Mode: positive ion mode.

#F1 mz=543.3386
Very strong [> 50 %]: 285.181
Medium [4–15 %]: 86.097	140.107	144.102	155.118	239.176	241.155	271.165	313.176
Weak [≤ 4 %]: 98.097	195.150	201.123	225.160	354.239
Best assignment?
Ranked ion formulas (unconfirmed): C26H47N4O8+ (score 0.10, explains 100%). Fragments with one fitting formula: 155.118 C8H15N2O+, 144.102 C7H14NO2+, 86.097 C5H12N+. Eluted at 357 s.

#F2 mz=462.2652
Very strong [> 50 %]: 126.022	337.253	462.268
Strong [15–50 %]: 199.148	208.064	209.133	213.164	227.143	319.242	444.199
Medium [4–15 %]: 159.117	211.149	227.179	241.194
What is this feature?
Tentative composition C26H40NO4S+. Eluted at 367 s.
Annotated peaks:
  126.022: C2H8NO3S+
  159.117: C12H15+
  199.148: C15H19+
  208.064: C7H14NO4S+
  209.133: C16H17+
  211.149: C16H19+
  213.164: C16H21+
  227.143: C16H19O+
  227.179: C17H23+
  319.242: C24H31+
  337.253: C24H33O+
  462.268: precursor

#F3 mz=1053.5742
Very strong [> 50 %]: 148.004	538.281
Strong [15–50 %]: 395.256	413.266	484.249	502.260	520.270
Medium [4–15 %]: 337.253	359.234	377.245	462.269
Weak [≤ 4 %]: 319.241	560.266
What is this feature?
The ion is C52H90N2NaO14S2+. Class: Steroids and steroid derivatives. Eluted at 358 s.

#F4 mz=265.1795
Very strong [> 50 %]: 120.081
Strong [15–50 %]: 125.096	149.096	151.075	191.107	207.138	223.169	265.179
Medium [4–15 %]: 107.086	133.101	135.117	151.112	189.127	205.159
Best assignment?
Losses from the precursor: C2H2O to 223.169, C2H4O2 to 205.159. Fragments with one fitting formula: 151.112 C10H15O+, 149.096 C10H13O+, 135.117 C10H15+, 133.101 C10H13+, 125.096 C8H13O+, 107.086 C8H11+. Eluted at 361 s.

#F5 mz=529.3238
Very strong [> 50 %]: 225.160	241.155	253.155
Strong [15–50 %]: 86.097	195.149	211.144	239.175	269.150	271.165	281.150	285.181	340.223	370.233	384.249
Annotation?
Ranked ion formulas (unconfirmed): C25H45N4O8+ (score 0.12, explains 100%). Fragments with one fitting formula: 86.097 C5H12N+. Eluted at 353 s.

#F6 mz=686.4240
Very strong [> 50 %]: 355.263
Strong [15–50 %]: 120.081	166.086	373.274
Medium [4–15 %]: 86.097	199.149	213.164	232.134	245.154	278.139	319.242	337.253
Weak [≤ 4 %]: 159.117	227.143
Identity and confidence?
Tentative composition C39H60NO9+. Eluted at 357 s.
Annotated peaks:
  86.097: C5H12N+
  120.081: C8H10N+
  166.086: C9H12NO2+
  199.149: C15H19+
  213.164: C16H21+
  232.134: C14H18NO2+
  245.154: C16H21O2+
  278.139: C15H20NO4+
  319.242: C24H31+
  337.253: C24H33O+
  355.263: C24H35O2+
  373.274: C24H37O3+

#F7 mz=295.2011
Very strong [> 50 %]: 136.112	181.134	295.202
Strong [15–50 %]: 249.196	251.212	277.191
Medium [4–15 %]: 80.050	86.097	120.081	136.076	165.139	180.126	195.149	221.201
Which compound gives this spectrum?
Tentative composition C16H27N2O3+. A better scan would help confirm this. Eluted at 365 s.
Annotated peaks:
  80.050: C5H6N+
  86.097: C5H12N+
  120.081: C8H10N+
  136.076: C8H10NO+
  136.112: C9H14N+
  165.139: C10H17N2+
  181.134: C10H17N2O+
  195.149: C11H19N2O+
  221.201: C14H25N2+ loss of C2H2O3
  249.196: C15H25N2O+ loss of CH2O2
  251.212: C15H27N2O+ loss of CO2
  277.191: C16H25N2O2+ loss of H2O
  295.202: precursor

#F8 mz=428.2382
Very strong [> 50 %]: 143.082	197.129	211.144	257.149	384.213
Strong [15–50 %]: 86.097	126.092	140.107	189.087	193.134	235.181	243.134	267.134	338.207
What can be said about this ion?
Ranked ion formulas (unconfirmed): C20H34N3O7+ (score 0.54, explains 97%). If right, neutral C20H33N3O7, [M+H]+. Under C20H34N3O7+: main product ions: 384.213 C18H30N3O6+, 338.207 C17H28N3O4+, 267.134 C13H19N2O4+, 257.149 C12H21N2O4+, 243.134 C11H19N2O4+, 235.181 C14H23N2O+, 211.144 C11H19N2O2+, 197.129 C10H17N2O2+, 193.134 C11H17N2O+, 189.087 C7H13N2O4+, 143.082 C6H11N2O2+, 140.107 C8H14NO+, 126.092 C7H12NO+, 86.097 C5H12N+. Eluted at 360 s.

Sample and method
Mass spectrometer: Q Exactive
Medium: iron-supplemented medium
Extract: PPL SPE, not acidified
Run type: medium control
Data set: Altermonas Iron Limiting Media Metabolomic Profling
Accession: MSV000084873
